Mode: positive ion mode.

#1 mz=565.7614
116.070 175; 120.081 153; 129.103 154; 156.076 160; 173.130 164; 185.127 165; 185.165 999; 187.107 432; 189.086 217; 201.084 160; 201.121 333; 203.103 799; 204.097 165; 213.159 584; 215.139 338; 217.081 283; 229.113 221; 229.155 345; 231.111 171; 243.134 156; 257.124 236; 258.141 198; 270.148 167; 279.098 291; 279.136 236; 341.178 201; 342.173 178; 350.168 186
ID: Low-mass fragments fit 120.081 C8H10N+, 116.070 C5H10NO2+. Elutes at 179 s.

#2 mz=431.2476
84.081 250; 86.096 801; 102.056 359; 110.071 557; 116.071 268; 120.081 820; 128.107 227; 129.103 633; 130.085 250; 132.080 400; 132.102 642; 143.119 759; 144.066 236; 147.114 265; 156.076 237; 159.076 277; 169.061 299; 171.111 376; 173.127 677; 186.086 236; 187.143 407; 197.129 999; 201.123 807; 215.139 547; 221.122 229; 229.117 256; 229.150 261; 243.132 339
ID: Low-mass fragments fit 120.081 C8H10N+, 116.071 C5H10NO2+, 102.056 C4H8NO2+, 86.096 C5H12N+, 84.081 C5H10N+. Elutes at 193 s.

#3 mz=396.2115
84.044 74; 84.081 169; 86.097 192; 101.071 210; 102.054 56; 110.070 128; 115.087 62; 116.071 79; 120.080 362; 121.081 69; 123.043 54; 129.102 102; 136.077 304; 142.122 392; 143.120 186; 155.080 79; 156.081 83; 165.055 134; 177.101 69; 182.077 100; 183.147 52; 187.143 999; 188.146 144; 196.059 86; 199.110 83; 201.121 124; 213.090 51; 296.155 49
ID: Main product ions: 187.143 C9H19N2O2+, 142.122 C8H16NO+, 120.080 C8H10N+, 101.071 C4H9N2O+. Likely formula C19H29N3O6 ([M+H]+, ion C19H30N3O6+). Estimated probability 0.93. Elutes at 179 s.
Chance of each structure for C19H29N3O6 [M+H]+: 0.08 Thr-Ile-Tyr, CCC(C)C(NC(=O)C(N)C(C)O)C(=O)NC(Cc1ccc(O)cc1)C(=O)O; 0.07 Thr-Leu-Tyr, CC(C)CC(NC(=O)C(N)C(C)O)C(=O)NC(Cc1ccc(O)cc1)C(=O)O; 0.85 other

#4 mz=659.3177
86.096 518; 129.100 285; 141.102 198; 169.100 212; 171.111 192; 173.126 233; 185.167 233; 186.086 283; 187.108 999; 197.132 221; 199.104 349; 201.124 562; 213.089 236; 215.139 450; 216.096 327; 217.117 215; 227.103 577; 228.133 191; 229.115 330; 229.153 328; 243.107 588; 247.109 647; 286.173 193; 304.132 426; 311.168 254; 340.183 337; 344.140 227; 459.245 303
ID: Low-mass fragments fit 86.096 C5H12N+. Elutes at 199 s.

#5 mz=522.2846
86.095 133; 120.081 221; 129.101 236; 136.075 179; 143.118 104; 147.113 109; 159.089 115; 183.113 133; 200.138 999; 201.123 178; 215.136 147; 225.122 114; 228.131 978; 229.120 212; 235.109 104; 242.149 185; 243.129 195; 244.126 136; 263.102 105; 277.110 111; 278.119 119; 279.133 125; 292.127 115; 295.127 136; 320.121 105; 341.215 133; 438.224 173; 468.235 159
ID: Low-mass fragments fit 143.118 C7H15N2O+, 120.081 C8H10N+, 86.095 C5H12N+. Elutes at 203 s.

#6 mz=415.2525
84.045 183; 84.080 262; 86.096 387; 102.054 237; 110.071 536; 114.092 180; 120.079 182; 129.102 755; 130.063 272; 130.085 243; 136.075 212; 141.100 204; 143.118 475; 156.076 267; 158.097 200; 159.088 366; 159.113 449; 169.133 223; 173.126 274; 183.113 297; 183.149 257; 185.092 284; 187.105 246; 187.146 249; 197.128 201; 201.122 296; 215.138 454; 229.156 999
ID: Low-mass fragments fit 158.097 C11H12N+, 143.118 C7H15N2O+, 102.054 C4H8NO2+, 86.096 C5H12N+, 84.080 C5H10N+. Elutes at 187 s.

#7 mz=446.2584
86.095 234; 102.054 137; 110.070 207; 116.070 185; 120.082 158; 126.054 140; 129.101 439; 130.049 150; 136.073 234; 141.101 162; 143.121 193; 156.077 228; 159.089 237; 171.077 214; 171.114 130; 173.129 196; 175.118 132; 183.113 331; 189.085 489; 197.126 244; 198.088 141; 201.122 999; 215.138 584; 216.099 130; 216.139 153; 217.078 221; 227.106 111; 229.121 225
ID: Low-mass fragments fit 130.049 C5H8NO3+, 116.070 C5H10NO2+, 102.054 C4H8NO2+, 86.095 C5H12N+. Elutes at 179 s.

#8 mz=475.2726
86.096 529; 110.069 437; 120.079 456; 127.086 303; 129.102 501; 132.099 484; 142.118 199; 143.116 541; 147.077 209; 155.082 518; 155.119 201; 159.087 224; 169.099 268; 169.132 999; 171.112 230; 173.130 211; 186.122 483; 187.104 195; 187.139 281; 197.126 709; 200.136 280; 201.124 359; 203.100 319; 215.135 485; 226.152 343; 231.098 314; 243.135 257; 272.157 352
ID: Low-mass fragments fit 86.096 C5H12N+. Elutes at 192 s.

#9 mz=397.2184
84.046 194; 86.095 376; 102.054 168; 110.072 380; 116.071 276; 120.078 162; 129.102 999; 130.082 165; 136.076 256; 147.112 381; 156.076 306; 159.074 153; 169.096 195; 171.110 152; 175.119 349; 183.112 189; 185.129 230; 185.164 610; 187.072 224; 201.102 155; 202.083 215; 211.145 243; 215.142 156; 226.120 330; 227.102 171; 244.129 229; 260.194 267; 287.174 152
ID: Low-mass fragments fit 136.076 C8H10NO+, 116.071 C5H10NO2+, 102.054 C4H8NO2+, 86.095 C5H12N+. Elutes at 200 s.

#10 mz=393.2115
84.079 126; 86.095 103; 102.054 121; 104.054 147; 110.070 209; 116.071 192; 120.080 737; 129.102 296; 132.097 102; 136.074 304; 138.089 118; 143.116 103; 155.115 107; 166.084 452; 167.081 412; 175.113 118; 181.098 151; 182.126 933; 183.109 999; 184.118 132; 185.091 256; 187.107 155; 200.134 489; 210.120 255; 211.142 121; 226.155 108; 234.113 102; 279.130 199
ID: Assigned ions: 183.109 C4H15N4O4+, 167.081 C8H11N2O2+, 120.080 C8H10N+. Likely formula C19H28N4O5 ([M+H]+, ion C19H29N4O5+). Estimated probability 0.89. Elutes at 187 s.
Chance of each structure for C19H28N4O5 [M+H]+: 0.10 Gln-Val-Phe, CC(C)C(NC(=O)C(N)CCC(N)=O)C(=O)NC(Cc1ccccc1)C(=O)O; 0.90 other

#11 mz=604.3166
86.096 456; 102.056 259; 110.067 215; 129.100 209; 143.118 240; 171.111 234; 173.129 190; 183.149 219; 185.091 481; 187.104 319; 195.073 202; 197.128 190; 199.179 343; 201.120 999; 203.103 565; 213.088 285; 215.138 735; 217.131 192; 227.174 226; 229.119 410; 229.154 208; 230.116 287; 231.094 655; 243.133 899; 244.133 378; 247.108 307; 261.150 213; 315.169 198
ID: Low-mass fragments fit 102.056 C4H8NO2+, 86.096 C5H12N+. Elutes at 201 s.

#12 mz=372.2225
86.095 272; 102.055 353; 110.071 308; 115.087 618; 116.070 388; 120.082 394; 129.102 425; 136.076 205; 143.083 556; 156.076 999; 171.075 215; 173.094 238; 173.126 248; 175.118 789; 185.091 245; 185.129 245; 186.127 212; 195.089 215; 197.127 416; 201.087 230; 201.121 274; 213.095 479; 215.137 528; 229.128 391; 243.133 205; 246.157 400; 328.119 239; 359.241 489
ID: Low-mass fragments fit 136.076 C8H10NO+, 116.070 C5H10NO2+, 115.087 C5H11N2O+, 102.055 C4H8NO2+. Elutes at 177 s.

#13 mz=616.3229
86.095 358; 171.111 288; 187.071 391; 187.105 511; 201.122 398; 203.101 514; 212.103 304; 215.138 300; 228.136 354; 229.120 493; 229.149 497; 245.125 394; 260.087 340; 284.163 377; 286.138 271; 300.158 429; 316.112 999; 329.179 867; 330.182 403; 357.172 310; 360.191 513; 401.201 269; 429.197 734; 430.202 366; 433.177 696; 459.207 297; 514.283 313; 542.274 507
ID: Low-mass fragments fit 86.095 C5H12N+. Elutes at 199 s.

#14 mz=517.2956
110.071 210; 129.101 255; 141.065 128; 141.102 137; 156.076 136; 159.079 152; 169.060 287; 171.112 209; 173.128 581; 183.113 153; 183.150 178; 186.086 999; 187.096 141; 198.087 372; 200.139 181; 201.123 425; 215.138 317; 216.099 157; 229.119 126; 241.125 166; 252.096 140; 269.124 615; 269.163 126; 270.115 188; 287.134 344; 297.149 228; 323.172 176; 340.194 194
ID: Unknown. Elutes at 183 s.

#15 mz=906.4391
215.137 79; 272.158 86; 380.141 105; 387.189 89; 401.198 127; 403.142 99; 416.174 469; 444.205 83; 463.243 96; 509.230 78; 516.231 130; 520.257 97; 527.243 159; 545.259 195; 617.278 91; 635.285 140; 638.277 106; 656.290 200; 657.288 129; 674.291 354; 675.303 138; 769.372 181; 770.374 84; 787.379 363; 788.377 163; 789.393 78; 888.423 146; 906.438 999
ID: Precursor loses H2O to 888.423. Elutes at 200 s.

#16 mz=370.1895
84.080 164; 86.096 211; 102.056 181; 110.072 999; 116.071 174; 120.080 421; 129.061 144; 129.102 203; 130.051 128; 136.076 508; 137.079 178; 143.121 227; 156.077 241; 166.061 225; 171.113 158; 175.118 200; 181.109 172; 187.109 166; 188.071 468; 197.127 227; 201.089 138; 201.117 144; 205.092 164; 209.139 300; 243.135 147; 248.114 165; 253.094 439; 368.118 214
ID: Low-mass fragments fit 136.076 C8H10NO+, 120.080 C8H10N+, 116.071 C5H10NO2+, 86.096 C5H12N+, 84.080 C5H10N+. Elutes at 202 s.

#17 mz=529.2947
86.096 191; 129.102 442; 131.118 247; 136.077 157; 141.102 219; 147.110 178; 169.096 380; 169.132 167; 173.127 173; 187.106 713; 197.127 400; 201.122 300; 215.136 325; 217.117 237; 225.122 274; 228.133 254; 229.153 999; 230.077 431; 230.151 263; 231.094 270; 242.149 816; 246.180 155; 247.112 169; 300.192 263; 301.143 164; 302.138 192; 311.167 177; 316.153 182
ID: Low-mass fragments fit 131.118 C6H15N2O+, 86.096 C5H12N+. Elutes at 182 s.

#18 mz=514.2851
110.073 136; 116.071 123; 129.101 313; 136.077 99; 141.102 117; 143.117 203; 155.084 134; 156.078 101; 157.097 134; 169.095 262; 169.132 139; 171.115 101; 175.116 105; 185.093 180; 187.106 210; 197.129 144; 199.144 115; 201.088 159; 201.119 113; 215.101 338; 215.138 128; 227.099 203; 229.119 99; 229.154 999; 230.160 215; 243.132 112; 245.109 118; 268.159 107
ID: No confident match or formula. Elutes at 192 s.

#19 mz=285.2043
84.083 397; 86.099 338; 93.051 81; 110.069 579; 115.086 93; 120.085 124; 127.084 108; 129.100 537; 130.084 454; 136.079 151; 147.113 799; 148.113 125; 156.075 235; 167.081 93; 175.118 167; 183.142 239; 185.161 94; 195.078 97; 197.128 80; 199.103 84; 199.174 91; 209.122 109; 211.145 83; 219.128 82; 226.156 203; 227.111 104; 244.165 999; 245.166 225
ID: No confident match or formula. Elutes at 184 s.

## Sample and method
Organism or sample type: Mus musculus
Mass spectrometer: maXis
Background: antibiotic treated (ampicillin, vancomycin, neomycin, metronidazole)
Material: duodenum
Method: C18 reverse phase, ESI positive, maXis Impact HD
Treatment: gavage of Tyrosocholic acid
Health: healthy
Extract: methanol-water (7:3)
Project: Antibiotic Mice All Tissue
